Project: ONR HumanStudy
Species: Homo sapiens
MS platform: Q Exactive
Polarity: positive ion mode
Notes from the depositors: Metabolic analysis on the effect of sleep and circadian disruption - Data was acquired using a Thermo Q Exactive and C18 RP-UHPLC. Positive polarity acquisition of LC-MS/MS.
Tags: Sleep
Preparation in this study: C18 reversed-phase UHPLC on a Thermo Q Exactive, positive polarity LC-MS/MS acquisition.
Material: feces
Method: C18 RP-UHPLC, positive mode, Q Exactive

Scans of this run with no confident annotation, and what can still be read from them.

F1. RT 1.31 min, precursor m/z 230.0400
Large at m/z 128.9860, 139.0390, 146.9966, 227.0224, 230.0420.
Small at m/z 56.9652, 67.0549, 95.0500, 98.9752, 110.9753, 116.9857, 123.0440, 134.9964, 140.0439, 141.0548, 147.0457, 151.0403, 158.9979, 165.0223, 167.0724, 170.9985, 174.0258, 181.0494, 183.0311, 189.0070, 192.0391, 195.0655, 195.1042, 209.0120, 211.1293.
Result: No annotation.

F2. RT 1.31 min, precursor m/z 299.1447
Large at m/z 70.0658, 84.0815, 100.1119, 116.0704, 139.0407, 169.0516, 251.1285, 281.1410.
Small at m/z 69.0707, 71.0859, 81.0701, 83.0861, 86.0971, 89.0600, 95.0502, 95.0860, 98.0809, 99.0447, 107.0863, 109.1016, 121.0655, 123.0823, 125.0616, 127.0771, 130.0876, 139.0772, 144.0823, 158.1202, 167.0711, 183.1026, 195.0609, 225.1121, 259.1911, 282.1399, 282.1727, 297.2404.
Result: By mass alone: 167.0711 C9H11O3+, 121.0655 C8H9O+, 116.0704 C5H10NO2+, 109.1016 C8H13+, 107.0863 C8H11+, 99.0447 C5H7O2+, 95.0860 C7H11+, 89.0600 C4H9O2+, 86.0971 C5H12N+, 84.0815 C5H10N+, 83.0861 C6H11+, 81.0701 C6H9+, 71.0859 C5H11+, 70.0658 C4H8N+, 69.0707 C5H9+. Commonly read as 84.0815 (lysine or pipecolate immonium), 70.0658 (proline immonium), though other structures fit.

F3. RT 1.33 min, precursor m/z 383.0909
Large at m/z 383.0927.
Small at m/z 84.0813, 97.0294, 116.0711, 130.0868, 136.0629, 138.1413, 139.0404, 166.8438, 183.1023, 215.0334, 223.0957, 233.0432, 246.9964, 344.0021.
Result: By mass alone: 130.0868 C6H12NO2+, 116.0711 C5H10NO2+, 84.0813 C5H10N+. Commonly read as 84.0813 (lysine or pipecolate immonium), though other structures fit.

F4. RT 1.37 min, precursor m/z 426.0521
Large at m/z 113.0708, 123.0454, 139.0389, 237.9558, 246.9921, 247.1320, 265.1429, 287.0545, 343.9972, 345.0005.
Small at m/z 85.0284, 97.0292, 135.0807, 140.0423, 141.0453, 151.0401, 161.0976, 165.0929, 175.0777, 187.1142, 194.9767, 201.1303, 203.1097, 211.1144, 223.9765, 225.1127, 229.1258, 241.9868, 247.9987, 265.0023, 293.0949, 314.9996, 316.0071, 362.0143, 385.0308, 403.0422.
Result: By mass alone: 135.0807 C9H11O+, 113.0708 C5H9N2O+, 97.0292 C5H5O2+, 85.0284 C4H5O2+.

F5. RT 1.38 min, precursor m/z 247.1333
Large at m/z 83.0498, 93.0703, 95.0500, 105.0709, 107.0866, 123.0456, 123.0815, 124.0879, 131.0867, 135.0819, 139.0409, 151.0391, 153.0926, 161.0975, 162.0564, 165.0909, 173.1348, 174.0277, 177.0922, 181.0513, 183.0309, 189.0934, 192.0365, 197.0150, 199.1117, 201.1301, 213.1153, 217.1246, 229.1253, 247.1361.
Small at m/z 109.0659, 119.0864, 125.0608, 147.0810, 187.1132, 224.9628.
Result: Precursor loses C2H4O2 to 187.1132. By mass alone: 119.0864 C9H11+, 95.0500 C6H7O+, 93.0703 C7H9+, 83.0498 C5H7O+.

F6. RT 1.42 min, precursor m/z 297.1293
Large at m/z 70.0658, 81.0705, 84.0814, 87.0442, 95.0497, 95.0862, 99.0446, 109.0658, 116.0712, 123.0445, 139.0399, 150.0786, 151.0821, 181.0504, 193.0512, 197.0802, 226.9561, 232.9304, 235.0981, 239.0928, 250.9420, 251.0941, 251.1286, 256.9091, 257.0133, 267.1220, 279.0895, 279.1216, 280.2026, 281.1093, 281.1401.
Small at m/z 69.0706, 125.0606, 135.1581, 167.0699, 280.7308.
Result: By mass alone: 125.0606 C7H9O2+, 116.0712 C5H10NO2+, 109.0658 C7H9O+, 99.0446 C5H7O2+, 95.0862 C7H11+, 95.0497 C6H7O+, 87.0442 C4H7O2+, 84.0814 C5H10N+, 81.0705 C6H9+, 70.0658 C4H8N+, 69.0706 C5H9+. Commonly read as 84.0814 (lysine or pipecolate immonium), 70.0658 (proline immonium), though other structures fit.

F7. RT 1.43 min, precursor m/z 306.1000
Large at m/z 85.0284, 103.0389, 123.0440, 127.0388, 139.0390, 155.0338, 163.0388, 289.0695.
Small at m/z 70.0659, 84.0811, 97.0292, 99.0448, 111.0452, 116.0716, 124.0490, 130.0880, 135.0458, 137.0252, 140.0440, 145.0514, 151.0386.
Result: By mass alone: 103.0389 C4H7O3+, 99.0448 C5H7O2+, 97.0292 C5H5O2+, 85.0284 C4H5O2+, 84.0811 C5H10N+, 70.0659 C4H8N+.

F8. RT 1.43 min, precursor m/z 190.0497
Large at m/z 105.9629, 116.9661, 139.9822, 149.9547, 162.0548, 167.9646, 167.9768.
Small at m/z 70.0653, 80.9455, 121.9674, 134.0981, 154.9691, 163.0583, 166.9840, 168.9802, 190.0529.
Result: The ion is C10H8NO3+. This scan alone may not settle the call. Much of the strong signal is not assigned to this ion.

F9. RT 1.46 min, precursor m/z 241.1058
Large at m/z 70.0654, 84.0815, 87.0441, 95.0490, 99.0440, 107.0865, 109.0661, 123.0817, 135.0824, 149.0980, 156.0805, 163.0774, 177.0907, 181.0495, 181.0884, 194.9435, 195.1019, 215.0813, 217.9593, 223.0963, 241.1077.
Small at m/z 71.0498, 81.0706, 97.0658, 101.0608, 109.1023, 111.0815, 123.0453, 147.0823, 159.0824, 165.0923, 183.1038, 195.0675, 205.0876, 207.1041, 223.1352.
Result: Precursor loses H2O to 223.0963, CH2O2 + H2O to 177.0907, C6H10O4 to 95.0490. By mass alone: 97.0658 C6H9O+, 87.0441 C4H7O2+, 84.0815 C5H10N+, 81.0706 C6H9+, 71.0498 C4H7O+, 70.0654 C4H8N+. Commonly read as 84.0815 (lysine or pipecolate immonium), 70.0654 (proline immonium), though other structures fit.

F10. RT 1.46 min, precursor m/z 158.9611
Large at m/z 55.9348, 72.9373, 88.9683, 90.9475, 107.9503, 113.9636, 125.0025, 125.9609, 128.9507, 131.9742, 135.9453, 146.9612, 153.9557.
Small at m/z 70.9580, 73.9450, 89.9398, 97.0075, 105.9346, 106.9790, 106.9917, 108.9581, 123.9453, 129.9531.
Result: Reads as inorganic or metal-containing ion.

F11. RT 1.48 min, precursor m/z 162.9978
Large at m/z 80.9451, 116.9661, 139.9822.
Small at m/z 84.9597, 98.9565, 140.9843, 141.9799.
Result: Reads as inorganic or metal-containing ion.

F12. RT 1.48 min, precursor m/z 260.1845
Large at m/z 98.0601 [C5H8NO+], 103.0389 [C4H7O3+], 126.0549 [C6H8NO2+], 170.0599, 188.0704, 201.1120 [C10H17O4+ (loss of C3H9N)], 260.1848 [precursor].
Small at m/z 70.0657 [C4H8N+], 74.0239 [C2H4NO2+], 81.0704 [C6H9+], 83.0861 [C6H11+], 84.0815 [C5H10N+], 95.0492 [C6H7O+], 99.0449 [C5H7O2+], 109.0657 [C7H9O+], 111.0812 [C7H11O+], 116.0718, 123.0816, 127.0753 [C7H11O2+], 137.0599 [C8H9O2+], 139.0764, 145.0778, 172.9542, 181.0518, 183.1040, 186.0219, 189.0763, 202.1156, 209.1201, 225.1145, 227.0936, 237.9110, 243.1163.
Result: Best ion formula, uncertain: C13H26NO4+.

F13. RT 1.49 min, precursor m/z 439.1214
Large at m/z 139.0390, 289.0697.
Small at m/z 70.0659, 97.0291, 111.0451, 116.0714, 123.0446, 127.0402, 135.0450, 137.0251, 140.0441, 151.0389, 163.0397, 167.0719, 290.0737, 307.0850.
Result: By mass alone: 116.0714 C5H10NO2+, 97.0291 C5H5O2+, 70.0659 C4H8N+.

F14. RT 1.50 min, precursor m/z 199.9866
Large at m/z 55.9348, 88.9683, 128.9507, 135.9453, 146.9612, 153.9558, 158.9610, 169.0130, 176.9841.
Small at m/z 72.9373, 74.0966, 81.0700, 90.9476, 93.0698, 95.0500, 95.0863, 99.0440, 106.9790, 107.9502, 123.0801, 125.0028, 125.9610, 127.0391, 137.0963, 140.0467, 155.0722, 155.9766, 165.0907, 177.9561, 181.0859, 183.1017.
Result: Reads as metal adduct ion.

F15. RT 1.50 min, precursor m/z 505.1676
Large at m/z 137.0601 [C8H9O2+], 181.0497 [C9H9O4+], 203.0525 [C6H12NaO6+], 505.1687 [precursor].
Small at m/z 204.0595, 325.1088 [C10H22NaO10+].
Result: [M+Na]+ of C23H30O11; a weak lead is Hovetrichoside A, COc1cc(C(CO)C(OC2OC(CO)C(O)C(O)C2O)c2ccc(O)c(OC)c2)ccc1O or something close to it. Class: Stilbenes.
Candidates for C23H30O11 [M+Na]+, with the chance of each: Hovetrichoside A, COc1cc(C(CO)C(OC2OC(CO)C(O)C(O)C2O)c2ccc(O)c(OC)c2)ccc1O, p=0.61; not listed, p=0.39

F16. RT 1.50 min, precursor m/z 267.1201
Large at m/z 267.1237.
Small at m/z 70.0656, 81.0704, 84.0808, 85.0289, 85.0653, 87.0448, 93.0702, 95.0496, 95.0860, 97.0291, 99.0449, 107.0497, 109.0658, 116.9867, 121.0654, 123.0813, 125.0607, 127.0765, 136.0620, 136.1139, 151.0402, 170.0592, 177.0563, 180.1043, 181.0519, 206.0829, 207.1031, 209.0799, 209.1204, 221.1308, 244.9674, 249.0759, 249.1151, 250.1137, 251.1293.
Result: By mass alone: 125.0607 C7H9O2+, 123.0813 C8H11O+, 99.0449 C5H7O2+, 97.0291 C5H5O2+, 95.0860 C7H11+, 95.0496 C6H7O+, 93.0702 C7H9+, 87.0448 C4H7O2+, 85.0653 C5H9O+, 85.0289 C4H5O2+, 84.0808 C5H10N+, 81.0704 C6H9+, 70.0656 C4H8N+. Commonly read as 84.0808 (lysine or pipecolate immonium), 70.0656 (proline immonium), though other structures fit.
